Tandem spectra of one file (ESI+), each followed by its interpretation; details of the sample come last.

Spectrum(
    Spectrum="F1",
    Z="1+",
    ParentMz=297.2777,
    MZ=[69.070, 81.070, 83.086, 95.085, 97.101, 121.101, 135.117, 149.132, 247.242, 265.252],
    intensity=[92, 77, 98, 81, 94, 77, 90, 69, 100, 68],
    ann=["C5H9+", "C6H9+", "C6H11+", "C7H11+", "C7H13+", "C9H13+", "C10H15+", "C11H17+", "C18H31+", "C18H33O+"]
)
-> A weak lead: FA 18:1 methyl ester, C19H36O2, [M+H]+. Estimated probability 0.65. RT 9.1 min.

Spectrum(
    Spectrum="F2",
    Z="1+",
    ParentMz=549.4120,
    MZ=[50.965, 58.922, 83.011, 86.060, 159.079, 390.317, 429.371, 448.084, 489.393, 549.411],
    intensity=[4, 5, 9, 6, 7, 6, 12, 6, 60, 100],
    ann=["", "", "C2H4NaO2+", "", "", "", "", "", "", "precursor"]
)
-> Tentative composition C31H58NaO6+. A better scan would help confirm this. Estimated probability 0.75. RT 9.3 min.

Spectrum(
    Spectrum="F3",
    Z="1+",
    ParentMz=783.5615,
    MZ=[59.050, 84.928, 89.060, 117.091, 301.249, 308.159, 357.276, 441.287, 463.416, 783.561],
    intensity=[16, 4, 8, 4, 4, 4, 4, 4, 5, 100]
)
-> Fragments with one fitting formula: 117.091 C6H13O2+, 89.060 C4H9O2+, 59.050 C3H7O+. Commonly read as 89.060 (polyethylene glycol unit), though other structures fit. Formula: undetermined. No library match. RT 9.4 min.

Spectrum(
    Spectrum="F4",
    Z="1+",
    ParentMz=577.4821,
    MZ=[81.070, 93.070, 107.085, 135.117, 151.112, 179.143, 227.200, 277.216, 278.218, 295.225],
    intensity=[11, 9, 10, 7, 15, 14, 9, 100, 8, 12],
    ann=["C6H9+", "C7H9+", "C8H11+", "C10H15+", "C10H15O+", "C12H19O+", "C14H27O2+", "C18H29O2+", "", "C18H31O3+"]
)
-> Tentative composition C36H65O5+. Estimated probability 0.59. RT 9.5 min.

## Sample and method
Source: Homo sapiens
Acquired on: Q Exactive
Study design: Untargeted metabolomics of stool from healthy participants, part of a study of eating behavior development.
Extract: ethanol-water (9:1)
Clinical group: healthy
Material: stool
Method: C18 RP-UHPLC, Q Exactive, positive mode
Study: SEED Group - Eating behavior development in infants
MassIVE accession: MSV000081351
